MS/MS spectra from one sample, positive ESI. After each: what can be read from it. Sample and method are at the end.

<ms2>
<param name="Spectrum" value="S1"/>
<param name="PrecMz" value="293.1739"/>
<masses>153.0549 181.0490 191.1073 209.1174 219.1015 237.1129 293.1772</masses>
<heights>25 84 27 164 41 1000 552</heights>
<annotation>"" "C9H9O4+" "" "C12H17O3+ (C5H8O lost)" "C13H15O3+ (C4H10O lost)" "C13H17O4+ (C4H8 lost)" "C17H25O4+ precursor"</annotation>
</ms2>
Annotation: C17H25O4+; most likely C17H24O4 as [M+H]+. No structure assigned. A better scan would help confirm this. Estimated probability 0.73. Elutes at 21.8 min.

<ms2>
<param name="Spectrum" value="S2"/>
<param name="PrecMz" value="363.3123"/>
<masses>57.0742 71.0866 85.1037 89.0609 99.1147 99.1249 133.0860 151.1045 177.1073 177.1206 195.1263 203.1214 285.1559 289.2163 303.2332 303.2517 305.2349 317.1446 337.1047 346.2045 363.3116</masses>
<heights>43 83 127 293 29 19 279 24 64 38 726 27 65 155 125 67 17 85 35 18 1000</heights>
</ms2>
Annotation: Ion formula probably C20H43O5+. A better scan would help confirm this. Elutes at 21.7 min.

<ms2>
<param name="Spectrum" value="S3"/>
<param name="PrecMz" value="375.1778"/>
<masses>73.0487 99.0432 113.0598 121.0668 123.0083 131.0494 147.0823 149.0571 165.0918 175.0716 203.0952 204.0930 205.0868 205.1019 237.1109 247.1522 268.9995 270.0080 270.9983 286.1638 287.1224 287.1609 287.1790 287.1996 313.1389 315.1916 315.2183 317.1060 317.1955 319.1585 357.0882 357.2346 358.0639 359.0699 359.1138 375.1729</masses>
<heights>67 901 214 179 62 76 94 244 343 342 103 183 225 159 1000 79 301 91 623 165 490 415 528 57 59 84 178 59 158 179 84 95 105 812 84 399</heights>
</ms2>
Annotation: Ion formula probably C21H27O6+. A better scan would help confirm this. Elutes at 21.5 min.

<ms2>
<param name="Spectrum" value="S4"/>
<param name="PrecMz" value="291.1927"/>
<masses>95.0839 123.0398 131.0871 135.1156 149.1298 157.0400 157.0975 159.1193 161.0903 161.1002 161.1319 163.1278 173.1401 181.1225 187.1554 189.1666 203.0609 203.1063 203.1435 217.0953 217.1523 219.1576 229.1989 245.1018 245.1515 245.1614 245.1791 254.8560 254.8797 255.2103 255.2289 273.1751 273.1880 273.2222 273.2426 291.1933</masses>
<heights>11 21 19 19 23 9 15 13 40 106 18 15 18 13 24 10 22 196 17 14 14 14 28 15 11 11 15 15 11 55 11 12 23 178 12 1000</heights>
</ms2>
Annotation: Ion formula probably C16H28NaO3+. Another ion of the same compound would help confirm this. Elutes at 21.8 min.

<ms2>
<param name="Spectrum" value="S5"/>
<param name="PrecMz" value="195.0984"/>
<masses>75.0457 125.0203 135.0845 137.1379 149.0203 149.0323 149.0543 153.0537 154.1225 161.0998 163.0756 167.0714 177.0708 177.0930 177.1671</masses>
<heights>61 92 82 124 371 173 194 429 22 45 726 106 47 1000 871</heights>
<annotation>"C3H7O2+" "" "" "" "" "" "" "C8H9O3+ (C3H6 lost)" "" "" "C10H11O2+ (CH4O lost)" "C9H11O3+ (C2H4 lost)" "" "C11H13O2+ (H2O lost)" ""</annotation>
</ms2>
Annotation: Ion formula probably C11H15O3+. Estimated probability 0.61. Elutes at 21.6 min.

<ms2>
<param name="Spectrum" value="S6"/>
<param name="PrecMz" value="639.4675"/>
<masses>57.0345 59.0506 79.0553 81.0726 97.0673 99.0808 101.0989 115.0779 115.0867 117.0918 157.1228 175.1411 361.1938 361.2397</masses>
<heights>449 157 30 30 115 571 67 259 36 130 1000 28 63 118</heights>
<annotation>"C3H5O+" "C3H7O+" "" "" "" "C6H11O+" "" "" "" "C6H13O2+" "C9H17O2+" "" "" ""</annotation>
</ms2>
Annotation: Ion formula probably C33H67O11+. Class: Organooxygen compounds. Estimated probability 0.66. Elutes at 21.4 min.
Chance of each structure: PPG (11), CC(O)COC(C)COC(C)COC(C)COC(C)COC(C)COC(C)COC(C)COC(C)COC(C)COC(C)CO as [M+H-H2O]+: 0.08; C=CCOCC(C)OCC(C)OCC(C)OCC(C)OCC(C)OCC(C)OCC(C)OCC(C)OCC(C)OCC(C)O as [M+H]+ (in silico): 0.06; C=CCOC(C)COC(C)COC(C)COC(C)COC(C)COC(C)COC(C)COC(C)COC(C)COC(C)CO as [M+H]+ (in silico): 0.06; something else: 0.80

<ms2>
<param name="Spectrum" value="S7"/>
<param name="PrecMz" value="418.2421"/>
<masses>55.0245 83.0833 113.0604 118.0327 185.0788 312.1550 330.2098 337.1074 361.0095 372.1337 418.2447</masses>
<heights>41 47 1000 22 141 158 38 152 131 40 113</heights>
<annotation>"" "" "C6H9O2+" "" "" "" "" "" "" "" "C20H36NO8+ precursor"</annotation>
</ms2>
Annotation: C20H36NO8+; most likely C20H32O8 as [M+NH4]+. No structure assigned. Estimated probability 0.79. Elutes at 21.6 min.

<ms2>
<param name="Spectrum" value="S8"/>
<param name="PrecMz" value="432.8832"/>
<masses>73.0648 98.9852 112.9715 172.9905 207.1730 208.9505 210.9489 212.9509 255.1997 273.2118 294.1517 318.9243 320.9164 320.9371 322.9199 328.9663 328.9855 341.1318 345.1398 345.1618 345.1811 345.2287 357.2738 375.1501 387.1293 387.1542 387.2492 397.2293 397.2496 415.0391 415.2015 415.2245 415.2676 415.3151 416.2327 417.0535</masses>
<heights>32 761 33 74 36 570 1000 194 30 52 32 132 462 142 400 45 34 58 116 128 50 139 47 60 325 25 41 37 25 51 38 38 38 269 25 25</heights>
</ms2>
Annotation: Reads as inorganic or metal-containing ion. A better scan would help confirm this. Estimated probability 0.68. Elutes at 21.4 min.

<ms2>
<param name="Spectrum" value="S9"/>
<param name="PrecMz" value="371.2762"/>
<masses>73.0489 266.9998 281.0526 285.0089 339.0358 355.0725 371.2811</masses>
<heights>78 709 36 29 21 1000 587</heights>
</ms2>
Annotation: Reads as siloxane background ion. Estimated probability 0.95. Elutes at 21.4 min.

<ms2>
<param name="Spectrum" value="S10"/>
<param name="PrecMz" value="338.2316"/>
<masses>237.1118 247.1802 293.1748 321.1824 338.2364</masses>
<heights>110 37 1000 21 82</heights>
<annotation>"C13H17O4+" "" "C17H25O4+ (C2H7N lost)" "" "C19H32NO4+ precursor"</annotation>
</ms2>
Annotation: Ion formula probably C19H32NO4+. A better scan would help confirm this. Estimated probability 0.76. Elutes at 21.8 min.

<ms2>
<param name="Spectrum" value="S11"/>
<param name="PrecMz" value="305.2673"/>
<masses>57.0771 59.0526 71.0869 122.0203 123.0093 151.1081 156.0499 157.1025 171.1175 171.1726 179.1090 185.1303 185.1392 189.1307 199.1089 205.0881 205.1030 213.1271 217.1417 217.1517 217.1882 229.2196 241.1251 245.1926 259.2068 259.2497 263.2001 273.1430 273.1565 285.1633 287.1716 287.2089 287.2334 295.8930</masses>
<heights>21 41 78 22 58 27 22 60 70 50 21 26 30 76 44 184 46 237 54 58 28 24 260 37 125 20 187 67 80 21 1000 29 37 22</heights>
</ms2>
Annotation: Ion formula probably C17H37O4+. A better scan would help confirm this. Much of the strong signal is not assigned to this ion. Elutes at 21.4 min.

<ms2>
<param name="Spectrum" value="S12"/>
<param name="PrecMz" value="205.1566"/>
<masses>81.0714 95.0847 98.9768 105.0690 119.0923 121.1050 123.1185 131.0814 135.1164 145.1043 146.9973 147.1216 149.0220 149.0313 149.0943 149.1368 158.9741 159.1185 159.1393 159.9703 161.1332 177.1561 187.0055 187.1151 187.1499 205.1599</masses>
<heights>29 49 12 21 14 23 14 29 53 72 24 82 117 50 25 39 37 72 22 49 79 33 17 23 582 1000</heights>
<annotation>"C6H9+" "C7H11+" "" "" "" "" "" "" "C10H15+ (C4H6O lost)" "" "" "" "" "" "" "" "" "C12H15+ (C2H6O lost)" "" "" "C12H17+ (C2H4O lost)" "" "" "" "C14H19+ (H2O lost)" "C14H21O+ precursor"</annotation>
</ms2>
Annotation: Ion formula probably C14H21O+. A better scan would help confirm this. Estimated probability 0.71. Elutes at 21.4 min.

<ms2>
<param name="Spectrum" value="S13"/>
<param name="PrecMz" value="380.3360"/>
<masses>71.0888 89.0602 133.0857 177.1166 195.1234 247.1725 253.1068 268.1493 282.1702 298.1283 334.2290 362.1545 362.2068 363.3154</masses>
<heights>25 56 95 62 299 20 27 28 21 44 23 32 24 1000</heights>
<annotation>"" "" "" "" "C8H19O5+" "" "" "" "" "" "" "" "" "C20H43O5+ (NH3 lost)"</annotation>
</ms2>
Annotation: Likely 3,6,9,12-Tetraoxatetracosan-1-ol, CCCCCCCCCCCCOCCOCCOCCOCCO or a close isomer (C20H42O5, [M+NH4]+). Class: Organooxygen compounds. Estimated probability 0.70. Elutes at 21.7 min.
Chance of each structure for C20H42O5 [M+NH4]+: 3,6,9,12-Tetraoxatetracosan-1-ol, CCCCCCCCCCCCOCCOCCOCCOCCO: 0.70; 2-[2-[2-[2-(9-methylundecoxy)ethoxy]ethoxy]ethoxy]ethanol, CCC(C)CCCCCCCCOCCOCCOCCOCCO: 0.03; 2-[2-[2-[2-(10-methylundecoxy)ethoxy]ethoxy]ethoxy]ethanol, CC(C)CCCCCCCCCOCCOCCOCCOCCO: 0.03; something else: 0.24

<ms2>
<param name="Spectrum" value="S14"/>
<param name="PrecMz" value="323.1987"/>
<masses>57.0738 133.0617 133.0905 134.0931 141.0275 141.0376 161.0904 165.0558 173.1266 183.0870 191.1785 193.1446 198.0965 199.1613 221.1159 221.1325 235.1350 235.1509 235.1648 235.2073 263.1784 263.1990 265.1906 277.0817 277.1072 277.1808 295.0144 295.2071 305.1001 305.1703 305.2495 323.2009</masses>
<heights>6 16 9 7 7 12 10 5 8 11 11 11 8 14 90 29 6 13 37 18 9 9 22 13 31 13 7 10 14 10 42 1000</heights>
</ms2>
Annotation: Ion formula probably C20H28NaO2+. Another ion of the same compound would help confirm this. Elutes at 21.7 min.

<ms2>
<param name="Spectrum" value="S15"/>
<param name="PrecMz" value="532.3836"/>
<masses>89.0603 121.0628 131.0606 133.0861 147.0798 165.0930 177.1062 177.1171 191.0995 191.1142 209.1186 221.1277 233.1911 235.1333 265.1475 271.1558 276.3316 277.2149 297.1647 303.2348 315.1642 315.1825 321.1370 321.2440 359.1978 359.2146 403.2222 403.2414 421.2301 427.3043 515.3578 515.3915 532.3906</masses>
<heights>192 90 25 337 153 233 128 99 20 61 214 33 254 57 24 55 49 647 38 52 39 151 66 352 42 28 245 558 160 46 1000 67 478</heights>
<annotation>"" "" "" "" "C10H11O+" "C10H13O2+" "" "" "" "" "C12H17O3+" "" "C16H25O+" "C14H19O3+" "" "C14H23O5+" "" "C18H29O2+" "" "" "" "C16H27O6+" "" "" "" "" "" "" "" "C24H43O6+" "C28H51O8+ (NH3 lost)" "" "C28H54NO8+ precursor"</annotation>
</ms2>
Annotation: [M+NH4]+ of C28H50O8; best candidate, uncertain: CC(C)(C)CC(C)(C)c1ccc(OCCOCCOCCOCCOCCOCCOCCO)cc1. Class: Benzene and substituted derivatives. A better scan would help confirm this. Estimated probability 0.67. Elutes at 21.6 min.
Chance of each structure for C28H50O8 [M+NH4]+: CC(C)(C)CC(C)(C)c1ccc(OCCOCCOCCOCCOCCOCCOCCO)cc1: 0.67; CCCCCC(C)(C)c1ccc(OCCOCCOCCOCCOCCOCCOCCO)cc1: 0.03; something else: 0.30

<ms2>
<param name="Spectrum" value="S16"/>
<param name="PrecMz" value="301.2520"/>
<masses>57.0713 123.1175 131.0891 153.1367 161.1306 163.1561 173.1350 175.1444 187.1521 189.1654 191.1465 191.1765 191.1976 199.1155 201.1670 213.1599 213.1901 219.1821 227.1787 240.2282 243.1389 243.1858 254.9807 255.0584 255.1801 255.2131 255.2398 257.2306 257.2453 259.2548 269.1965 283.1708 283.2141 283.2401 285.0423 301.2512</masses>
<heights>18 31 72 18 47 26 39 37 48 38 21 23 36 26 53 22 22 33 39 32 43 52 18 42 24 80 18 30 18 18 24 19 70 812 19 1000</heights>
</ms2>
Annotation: Ion formula probably C21H33O+. Elutes at 21.3 min.

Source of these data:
Acquired on: TripleTOF 5600
Run type: medium control
Method: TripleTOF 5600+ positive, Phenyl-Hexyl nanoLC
Material: culture medium
Treatment: 1 M NaCl (optimal)
Project: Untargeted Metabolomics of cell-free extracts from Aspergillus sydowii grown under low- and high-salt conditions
